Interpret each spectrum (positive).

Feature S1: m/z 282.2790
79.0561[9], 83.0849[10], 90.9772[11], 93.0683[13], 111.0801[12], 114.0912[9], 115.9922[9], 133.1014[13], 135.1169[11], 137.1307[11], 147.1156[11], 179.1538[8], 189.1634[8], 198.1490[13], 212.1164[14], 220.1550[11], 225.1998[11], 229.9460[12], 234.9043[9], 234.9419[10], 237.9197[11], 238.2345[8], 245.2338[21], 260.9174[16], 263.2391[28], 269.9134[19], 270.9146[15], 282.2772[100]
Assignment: Ion formula probably C18H36NO+. Much of the strong signal is not assigned to this ion. Observed at 9.6 min.

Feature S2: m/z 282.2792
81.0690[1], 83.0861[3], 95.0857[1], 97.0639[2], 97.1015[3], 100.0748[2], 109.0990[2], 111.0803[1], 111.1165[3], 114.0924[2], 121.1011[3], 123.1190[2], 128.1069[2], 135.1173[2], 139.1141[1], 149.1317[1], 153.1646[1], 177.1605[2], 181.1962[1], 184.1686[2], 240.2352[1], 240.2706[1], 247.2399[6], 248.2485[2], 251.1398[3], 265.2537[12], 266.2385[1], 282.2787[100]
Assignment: Composition C18H36NO+; not identified further. Observed at 9.4 min.

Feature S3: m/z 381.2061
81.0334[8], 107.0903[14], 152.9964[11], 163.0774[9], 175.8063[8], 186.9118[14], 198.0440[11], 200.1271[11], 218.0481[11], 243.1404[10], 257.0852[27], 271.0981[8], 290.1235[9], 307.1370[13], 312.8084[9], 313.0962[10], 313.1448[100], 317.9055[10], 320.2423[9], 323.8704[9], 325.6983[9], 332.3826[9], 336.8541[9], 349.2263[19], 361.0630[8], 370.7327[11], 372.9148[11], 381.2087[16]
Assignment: Ion formula probably C24H29O4+. This scan alone may not settle the call. Much of the strong signal is not assigned to this ion. Observed at 9.4 min.

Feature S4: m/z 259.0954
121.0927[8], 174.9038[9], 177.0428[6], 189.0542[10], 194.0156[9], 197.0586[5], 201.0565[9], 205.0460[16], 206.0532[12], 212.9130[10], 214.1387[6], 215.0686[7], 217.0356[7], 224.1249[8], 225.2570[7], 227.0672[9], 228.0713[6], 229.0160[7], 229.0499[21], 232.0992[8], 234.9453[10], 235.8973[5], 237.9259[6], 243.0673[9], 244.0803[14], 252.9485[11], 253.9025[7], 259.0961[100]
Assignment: Ion formula probably C15H15O4+. Observed at 10.1 min.

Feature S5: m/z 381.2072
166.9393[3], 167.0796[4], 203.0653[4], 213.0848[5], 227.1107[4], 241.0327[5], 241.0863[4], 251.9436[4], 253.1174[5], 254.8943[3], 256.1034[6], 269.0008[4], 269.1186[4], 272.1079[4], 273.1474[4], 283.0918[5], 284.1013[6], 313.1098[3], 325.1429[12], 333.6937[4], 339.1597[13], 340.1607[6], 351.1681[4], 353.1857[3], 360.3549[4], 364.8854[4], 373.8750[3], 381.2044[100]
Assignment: Ion formula probably C24H29O4+. This scan alone may not settle the call. Observed at 9.8 min.

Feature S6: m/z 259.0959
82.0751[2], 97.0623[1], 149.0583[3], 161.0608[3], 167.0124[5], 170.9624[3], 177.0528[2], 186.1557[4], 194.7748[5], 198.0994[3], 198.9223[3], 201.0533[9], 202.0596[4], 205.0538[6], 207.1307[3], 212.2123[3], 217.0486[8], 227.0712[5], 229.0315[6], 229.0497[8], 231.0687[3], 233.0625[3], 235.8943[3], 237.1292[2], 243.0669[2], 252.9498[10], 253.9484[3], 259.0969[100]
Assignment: Ion formula probably C15H15O4+. Observed at 9.7 min.

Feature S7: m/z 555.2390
147.1170[9] (C11H15+), 187.0775[9], 191.0292[12], 203.0679[9], 241.0555[8], 242.0533[10], 243.0663[13], 245.0798[70] (C14H13O4+), 246.0854[24], 254.0871[9], 257.0814[13] (C15H13O4+), 259.0772[11], 287.0150[9], 313.1429[28] (C19H21O4+), 383.7813[11], 387.2653[11], 398.8707[8], 413.8047[10], 422.9180[9], 431.1155[15], 451.3300[9], 457.4526[10], 480.3072[8], 483.7663[11], 487.1751[100] (C29H27O7+ (loss of C5H8)), 488.1797[80] (C29H28O7+•), 499.1764[23], 514.1421[11]
Assignment: C34H35O7+; most likely C34H34O7 as [M+H]+. No structure assigned. This scan alone may not settle the call. Observed at 9.6 min.

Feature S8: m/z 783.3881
293.0834[1], 319.0979[2], 334.1176[24] (C19H19NaO4+•), 334.9872[1], 335.1251[38] (C19H20NaO4+), 336.1260[8], 337.1194[1], 376.1578[1], 403.1877[100], 404.1910[23], 405.1930[2], 406.1930[1], 444.1922[2], 488.1872[1], 783.3958[2]
Assignment: Ion formula probably C48H56NaO8+. Observed at 9.4 min.

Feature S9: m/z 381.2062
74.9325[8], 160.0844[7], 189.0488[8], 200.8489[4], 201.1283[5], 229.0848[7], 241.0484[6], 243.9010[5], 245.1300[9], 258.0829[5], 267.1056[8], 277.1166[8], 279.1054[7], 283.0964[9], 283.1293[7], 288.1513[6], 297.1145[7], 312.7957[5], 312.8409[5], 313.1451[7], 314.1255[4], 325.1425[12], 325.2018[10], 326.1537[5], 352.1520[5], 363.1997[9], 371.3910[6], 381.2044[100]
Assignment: Ion formula probably C24H29O4+. This scan alone may not settle the call. Observed at 9.8 min.

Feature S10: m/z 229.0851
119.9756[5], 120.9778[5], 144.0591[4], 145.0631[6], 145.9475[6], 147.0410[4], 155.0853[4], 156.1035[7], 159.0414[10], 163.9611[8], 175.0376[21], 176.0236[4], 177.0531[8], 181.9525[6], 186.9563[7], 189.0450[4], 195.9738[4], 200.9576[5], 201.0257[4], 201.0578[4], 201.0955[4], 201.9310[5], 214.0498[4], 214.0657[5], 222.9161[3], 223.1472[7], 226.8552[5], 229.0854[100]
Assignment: Ion formula probably C14H13O3+. Observed at 9.8 min.

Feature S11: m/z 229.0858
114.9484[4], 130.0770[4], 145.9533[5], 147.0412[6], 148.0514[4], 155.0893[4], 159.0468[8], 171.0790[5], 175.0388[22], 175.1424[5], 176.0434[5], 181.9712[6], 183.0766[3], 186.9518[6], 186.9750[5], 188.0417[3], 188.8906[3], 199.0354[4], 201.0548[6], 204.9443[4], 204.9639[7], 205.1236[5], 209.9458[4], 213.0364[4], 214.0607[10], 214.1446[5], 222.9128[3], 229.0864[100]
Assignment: [M+H-H2O]+ of C14H14O4; best candidate, uncertain: Marmesin, CC(C)(O)C1Cc2cc3ccc(=O)oc3cc2O1. Observed at 9.8 min.

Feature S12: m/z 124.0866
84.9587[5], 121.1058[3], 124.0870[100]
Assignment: Composition C6H10N3+; not identified further. This scan alone may not settle the call. Observed at 9.4 min.

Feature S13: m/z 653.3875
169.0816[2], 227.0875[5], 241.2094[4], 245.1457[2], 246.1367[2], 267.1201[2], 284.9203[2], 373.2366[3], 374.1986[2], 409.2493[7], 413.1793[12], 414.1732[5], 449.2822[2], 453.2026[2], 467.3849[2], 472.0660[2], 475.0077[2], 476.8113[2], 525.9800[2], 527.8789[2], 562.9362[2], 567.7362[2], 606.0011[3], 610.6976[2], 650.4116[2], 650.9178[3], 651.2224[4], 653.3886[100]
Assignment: Ion formula probably C33H58NaO11+. This scan alone may not settle the call. Observed at 10.1 min.

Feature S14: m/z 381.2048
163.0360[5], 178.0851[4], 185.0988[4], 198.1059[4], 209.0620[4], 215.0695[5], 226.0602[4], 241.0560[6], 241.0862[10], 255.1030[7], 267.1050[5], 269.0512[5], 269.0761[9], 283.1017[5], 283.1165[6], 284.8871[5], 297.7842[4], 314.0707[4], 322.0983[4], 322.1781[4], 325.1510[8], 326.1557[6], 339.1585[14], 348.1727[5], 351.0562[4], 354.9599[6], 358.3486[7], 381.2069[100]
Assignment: Ion formula probably C24H29O4+. Observed at 9.9 min.

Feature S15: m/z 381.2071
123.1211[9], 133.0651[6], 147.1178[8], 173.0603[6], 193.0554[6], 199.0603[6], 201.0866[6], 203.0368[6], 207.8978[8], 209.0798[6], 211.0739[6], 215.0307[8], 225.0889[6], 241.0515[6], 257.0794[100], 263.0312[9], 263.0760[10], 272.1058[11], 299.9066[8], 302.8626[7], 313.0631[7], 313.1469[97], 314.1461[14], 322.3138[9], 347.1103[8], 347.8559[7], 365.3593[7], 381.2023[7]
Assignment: Ion formula probably C24H29O4+. This scan alone may not settle the call. Observed at 9.5 min.

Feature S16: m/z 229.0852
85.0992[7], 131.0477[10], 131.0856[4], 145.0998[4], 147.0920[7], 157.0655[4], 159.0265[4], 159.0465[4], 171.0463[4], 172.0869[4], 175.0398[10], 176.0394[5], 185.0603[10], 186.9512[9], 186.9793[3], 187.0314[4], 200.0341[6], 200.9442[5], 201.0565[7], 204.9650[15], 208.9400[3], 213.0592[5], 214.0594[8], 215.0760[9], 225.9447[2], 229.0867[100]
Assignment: Composition C14H13O3+; not identified further. This scan alone may not settle the call. Observed at 9.3 min.

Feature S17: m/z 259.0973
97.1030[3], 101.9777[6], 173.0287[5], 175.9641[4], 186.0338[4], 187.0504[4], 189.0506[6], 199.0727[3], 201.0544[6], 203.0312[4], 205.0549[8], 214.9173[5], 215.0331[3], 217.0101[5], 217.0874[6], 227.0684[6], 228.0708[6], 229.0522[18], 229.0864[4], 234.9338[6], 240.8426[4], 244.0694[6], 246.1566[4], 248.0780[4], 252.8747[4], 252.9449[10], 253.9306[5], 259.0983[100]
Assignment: Losses from the precursor: CH2O to 229.0864, C2H2O to 217.0874. Observed at 9.8 min.

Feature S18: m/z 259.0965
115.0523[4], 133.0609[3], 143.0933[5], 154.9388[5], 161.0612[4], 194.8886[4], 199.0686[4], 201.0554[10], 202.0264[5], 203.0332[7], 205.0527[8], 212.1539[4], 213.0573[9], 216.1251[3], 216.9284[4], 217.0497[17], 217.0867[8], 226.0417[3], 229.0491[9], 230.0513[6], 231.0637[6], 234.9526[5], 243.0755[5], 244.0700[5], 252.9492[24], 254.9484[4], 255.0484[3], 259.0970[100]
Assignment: Ion formula probably C15H15O4+. Observed at 9.8 min.

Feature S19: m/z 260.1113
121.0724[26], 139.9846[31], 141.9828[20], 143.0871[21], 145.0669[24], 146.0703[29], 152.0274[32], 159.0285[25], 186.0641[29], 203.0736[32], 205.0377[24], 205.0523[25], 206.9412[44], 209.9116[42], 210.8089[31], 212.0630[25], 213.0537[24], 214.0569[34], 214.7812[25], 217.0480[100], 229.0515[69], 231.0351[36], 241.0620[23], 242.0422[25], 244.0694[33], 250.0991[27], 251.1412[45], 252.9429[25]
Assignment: By mass alone: 159.0285 C6H7O5+, 146.0703 C8H8N3+. Observed at 9.3 min.

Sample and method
Species: Citrus sinensis
MS platform: maXis 4G
Preparation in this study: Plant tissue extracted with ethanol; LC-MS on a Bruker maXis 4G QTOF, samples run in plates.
Material: Leaf
Health: Sick
Hlb disease rating: 4
Genotype: rootstock: Sour Orange
Strain: Parson Brown
Dataset: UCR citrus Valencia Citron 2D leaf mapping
